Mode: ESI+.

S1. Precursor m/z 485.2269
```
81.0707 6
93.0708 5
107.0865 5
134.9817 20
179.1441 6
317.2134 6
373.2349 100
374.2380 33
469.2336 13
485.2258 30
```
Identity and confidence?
Small ions: 93.0708 C7H9+, 81.0707 C6H9+. Eluted at 4.6 min.

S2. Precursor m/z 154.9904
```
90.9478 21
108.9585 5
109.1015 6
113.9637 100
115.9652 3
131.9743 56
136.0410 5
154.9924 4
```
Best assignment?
Reads as inorganic or metal-containing ion. Estimated probability 0.80. Eluted at 4.6 min.

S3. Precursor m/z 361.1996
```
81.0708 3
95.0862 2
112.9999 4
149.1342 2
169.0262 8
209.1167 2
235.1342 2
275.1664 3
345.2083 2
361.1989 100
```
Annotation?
Best ion formula, uncertain: C21H29O5+. This scan alone may not settle the call. Eluted at 4.6 min.

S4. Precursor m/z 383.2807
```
81.0700 39 = C6H9+
83.0857 31 = C6H11+
105.0699 26 = C8H9+
107.0857 25 = C8H11+
147.1170 30 = C11H15+
165.1273 28 = C11H17O+
277.2203 41
309.2422 26 = C19H33O3+
366.2047 100
383.2843 26
```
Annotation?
Ion formula C22H39O5+; adduct and structure open. This scan alone may not settle the call. Estimated probability 0.94. Eluted at 4.6 min.

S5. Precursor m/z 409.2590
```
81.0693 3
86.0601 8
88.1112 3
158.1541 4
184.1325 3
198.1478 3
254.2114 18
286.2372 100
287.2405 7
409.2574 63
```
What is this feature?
Best ion formula, uncertain: C23H37O6+. This scan alone may not settle the call. Eluted at 4.6 min.

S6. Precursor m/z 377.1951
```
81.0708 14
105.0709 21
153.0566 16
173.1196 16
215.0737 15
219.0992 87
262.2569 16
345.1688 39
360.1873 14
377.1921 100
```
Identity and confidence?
Mass differences fit CH4O to 345.1688. Small ions: 105.0709 C8H9+, 81.0708 C6H9+. Eluted at 4.6 min.

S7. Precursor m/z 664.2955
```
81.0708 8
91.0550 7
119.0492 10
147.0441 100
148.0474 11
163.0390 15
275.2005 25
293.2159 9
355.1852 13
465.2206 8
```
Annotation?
Small ions: 91.0550 C7H7+, 81.0708 C6H9+. Eluted at 4.6 min.

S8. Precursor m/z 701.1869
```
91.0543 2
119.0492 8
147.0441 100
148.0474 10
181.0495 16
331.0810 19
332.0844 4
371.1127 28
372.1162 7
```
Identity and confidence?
Candidate ion formulas, none certain: C29H37N2O16S+ (95% of fragment height). Eluted at 4.6 min.

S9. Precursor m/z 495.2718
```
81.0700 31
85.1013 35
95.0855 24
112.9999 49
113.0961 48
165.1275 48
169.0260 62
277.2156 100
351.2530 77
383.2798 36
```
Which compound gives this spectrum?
Small ions: 95.0855 C7H11+, 85.1013 C6H13+, 81.0700 C6H9+. Candidate ion formulas, none certain: C28H40NaO6+ (100% of fragment height). Eluted at 4.7 min.

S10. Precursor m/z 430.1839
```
105.0709 1 = C8H9+
107.0865 2 = C8H11+
119.0855 8 = C9H11+
133.0648 12 = C9H9O+
135.0817 2
169.0275 2
349.1751 2
363.2184 2
385.1587 1
430.1832 100 = C21H29NNaO7+ (precursor)
```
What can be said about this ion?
Best ion formula, uncertain: C21H29NNaO7+. Another ion of the same compound would help confirm this. Estimated probability 0.82. Eluted at 4.7 min.

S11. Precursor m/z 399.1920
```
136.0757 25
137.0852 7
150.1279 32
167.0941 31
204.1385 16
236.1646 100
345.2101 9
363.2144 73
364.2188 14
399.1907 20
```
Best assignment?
Best ion formula, uncertain: C19H33ClNaO5+. This scan alone may not settle the call. Much of the strong signal is not assigned to this ion. Eluted at 4.7 min.

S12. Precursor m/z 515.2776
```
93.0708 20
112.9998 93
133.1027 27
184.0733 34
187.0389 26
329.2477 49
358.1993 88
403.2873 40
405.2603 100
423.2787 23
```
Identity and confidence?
Small ions: 93.0708 C7H9+. Eluted at 4.7 min.

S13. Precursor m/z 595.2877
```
79.0544 8 = C6H7+
81.0700 18 = C6H9+
93.0699 13 = C7H9+
95.0855 23 = C7H11+
107.0855 8 = C8H11+
109.1013 11 = C8H13+
119.0854 5 = C9H11+
121.1012 9 = C9H13+
335.2577 100 = C21H35O3+
336.2610 27
```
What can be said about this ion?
Probably LPI 18:3, C27H47O12P, as [M+H]+. Estimated probability 0.72. Eluted at 4.7 min.

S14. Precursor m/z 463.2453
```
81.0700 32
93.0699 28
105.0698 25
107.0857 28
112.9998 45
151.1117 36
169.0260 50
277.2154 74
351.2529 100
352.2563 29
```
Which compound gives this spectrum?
Small ions: 107.0857 C8H11+, 105.0698 C8H9+, 93.0699 C7H9+, 81.0700 C6H9+. Eluted at 4.7 min.

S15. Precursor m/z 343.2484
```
83.0856 18 = C6H11+
97.1012 30 = C7H13+
99.0805 16 = C6H11O+
125.0961 37 = C8H13O+
153.0910 16 = C9H13O2+
189.1120 38 = C9H17O4+
223.1328 18
275.2002 21 = C18H27O2+
293.2105 100 = C18H29O3+
294.2138 25
```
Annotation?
A weak lead: FA 18:2;O3 methyl ester, C19H34O5, [M+H]+. Estimated probability 0.51. Eluted at 4.7 min.

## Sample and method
Species: Zea mays
Mass spectrometer: Q-Exactive
Preparation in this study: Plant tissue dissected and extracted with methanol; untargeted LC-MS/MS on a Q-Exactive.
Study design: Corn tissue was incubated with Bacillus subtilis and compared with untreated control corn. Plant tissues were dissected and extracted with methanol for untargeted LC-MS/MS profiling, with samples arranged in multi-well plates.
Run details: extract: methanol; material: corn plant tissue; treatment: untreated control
Data set: Corn-Bacillus Interaction V
MassIVE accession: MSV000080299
